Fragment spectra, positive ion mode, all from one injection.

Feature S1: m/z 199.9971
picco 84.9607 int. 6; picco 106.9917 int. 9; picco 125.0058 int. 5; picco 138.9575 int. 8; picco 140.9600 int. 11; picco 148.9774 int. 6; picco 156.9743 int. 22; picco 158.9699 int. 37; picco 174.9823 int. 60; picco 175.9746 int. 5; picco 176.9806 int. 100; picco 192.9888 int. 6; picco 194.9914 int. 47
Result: Reads as inorganic or metal-containing ion. (p = 0.80). Elutes at 195 s.

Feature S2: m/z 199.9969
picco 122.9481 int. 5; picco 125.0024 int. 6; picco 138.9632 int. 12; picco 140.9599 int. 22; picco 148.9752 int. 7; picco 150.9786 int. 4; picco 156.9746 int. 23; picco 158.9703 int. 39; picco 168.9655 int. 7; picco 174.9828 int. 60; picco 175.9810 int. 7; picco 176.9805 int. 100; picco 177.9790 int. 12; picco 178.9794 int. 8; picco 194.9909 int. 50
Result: Reads as inorganic or metal-containing ion. (p = 0.80). Elutes at 227 s.

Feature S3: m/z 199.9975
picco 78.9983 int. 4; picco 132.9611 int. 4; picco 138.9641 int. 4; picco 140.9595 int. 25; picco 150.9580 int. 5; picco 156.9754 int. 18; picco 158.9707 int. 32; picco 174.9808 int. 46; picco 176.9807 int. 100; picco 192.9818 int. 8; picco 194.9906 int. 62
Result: Reads as inorganic or metal-containing ion. (p = 0.80). Elutes at 259 s.

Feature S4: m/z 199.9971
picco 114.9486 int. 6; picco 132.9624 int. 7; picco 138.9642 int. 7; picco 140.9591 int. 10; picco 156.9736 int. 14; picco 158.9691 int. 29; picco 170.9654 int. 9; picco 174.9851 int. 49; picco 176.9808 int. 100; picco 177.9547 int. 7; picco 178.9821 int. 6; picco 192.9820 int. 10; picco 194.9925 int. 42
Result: Reads as inorganic or metal-containing ion. (p = 0.80). Elutes at 289 s.

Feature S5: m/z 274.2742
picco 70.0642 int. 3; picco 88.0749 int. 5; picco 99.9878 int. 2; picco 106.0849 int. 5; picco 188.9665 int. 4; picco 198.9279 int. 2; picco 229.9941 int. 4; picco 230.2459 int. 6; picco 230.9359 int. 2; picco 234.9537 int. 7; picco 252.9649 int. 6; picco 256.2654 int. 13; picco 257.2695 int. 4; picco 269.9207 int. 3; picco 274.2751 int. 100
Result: Likely formula C16H35NO2 ([M+H]+, ion C16H36NO2+). Elutes at 331 s.

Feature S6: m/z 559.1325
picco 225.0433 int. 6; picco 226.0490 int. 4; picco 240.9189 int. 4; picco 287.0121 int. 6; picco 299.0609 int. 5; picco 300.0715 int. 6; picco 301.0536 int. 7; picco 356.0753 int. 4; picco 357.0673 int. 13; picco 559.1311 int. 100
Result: Reads as siloxane background ion. A better scan would help confirm this. (p = 0.93). Elutes at 521 s.

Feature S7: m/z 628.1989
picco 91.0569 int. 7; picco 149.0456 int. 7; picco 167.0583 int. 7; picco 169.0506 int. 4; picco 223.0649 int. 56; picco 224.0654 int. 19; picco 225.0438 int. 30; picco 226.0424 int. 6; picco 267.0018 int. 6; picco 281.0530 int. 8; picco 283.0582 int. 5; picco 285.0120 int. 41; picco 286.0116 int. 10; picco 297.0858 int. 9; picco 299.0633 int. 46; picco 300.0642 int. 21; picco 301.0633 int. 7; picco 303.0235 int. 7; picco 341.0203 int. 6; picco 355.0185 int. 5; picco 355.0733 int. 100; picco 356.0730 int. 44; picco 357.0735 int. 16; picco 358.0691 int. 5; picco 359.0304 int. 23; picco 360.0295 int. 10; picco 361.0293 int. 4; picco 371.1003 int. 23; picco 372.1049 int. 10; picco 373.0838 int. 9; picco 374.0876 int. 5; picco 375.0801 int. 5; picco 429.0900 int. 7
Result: Reads as siloxane background ion. (p = 0.95). Elutes at 550 s.

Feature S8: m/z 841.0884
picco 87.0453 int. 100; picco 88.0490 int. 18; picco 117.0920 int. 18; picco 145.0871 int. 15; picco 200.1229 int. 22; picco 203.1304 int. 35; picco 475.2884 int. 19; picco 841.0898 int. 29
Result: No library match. No formula scored well. Elutes at 628 s.

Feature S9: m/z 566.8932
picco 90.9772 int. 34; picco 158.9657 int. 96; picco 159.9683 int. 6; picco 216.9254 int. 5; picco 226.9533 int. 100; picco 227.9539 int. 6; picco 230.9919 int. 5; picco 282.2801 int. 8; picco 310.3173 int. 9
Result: Reads as inorganic or metal-containing ion. (p = 0.80). Elutes at 681 s.

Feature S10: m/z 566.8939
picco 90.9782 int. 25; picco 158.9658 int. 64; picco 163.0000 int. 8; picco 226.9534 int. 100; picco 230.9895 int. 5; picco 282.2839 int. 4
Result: Reads as inorganic or metal-containing ion. (p = 0.80). Elutes at 683 s.

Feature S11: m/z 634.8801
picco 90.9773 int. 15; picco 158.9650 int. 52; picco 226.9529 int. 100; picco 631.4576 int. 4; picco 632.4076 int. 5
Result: Reads as inorganic or metal-containing ion. (p = 0.80). Elutes at 697 s.

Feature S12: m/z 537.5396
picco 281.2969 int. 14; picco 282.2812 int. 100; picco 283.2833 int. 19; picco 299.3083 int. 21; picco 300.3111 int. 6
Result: Tentatively N-[2-(hexadecanoylamino)ethyl]hexadecanamide, CCCCCCCCCCCCCCCC(=O)NCCNC(=O)CCCCCCCCCCCCCCC or a related isomer (C34H68N2O2, [M+H]+). (p = 0.63). Elutes at 699 s.
Peak assignments: 281.2969: C18H37N2+; 282.2812: C18H36NO+
Chance of each structure for C34H68N2O2 [M+H]+: N-[2-(hexadecanoylamino)ethyl]hexadecanamide, CCCCCCCCCCCCCCCC(=O)NCCNC(=O)CCCCCCCCCCCCCCC 0.63; other 0.37

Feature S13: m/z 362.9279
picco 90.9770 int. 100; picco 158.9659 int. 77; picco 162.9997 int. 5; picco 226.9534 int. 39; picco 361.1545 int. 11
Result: Reads as inorganic or metal-containing ion. (p = 0.80). Elutes at 701 s.

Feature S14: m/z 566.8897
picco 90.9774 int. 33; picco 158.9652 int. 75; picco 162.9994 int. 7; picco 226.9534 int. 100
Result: Reads as inorganic or metal-containing ion. (p = 0.80). Elutes at 712 s.

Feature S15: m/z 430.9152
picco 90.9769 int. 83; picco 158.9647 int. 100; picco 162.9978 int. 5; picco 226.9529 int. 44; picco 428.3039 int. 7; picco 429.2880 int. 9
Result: Reads as salt cluster ion (C6H6O12Na7+). (p = 0.84). Elutes at 716 s.

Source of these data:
MS platform: maXis
Sample metadata: run type: blank; method: C18 reversed-phase UHPLC, positive mode, maXis Impact
Title: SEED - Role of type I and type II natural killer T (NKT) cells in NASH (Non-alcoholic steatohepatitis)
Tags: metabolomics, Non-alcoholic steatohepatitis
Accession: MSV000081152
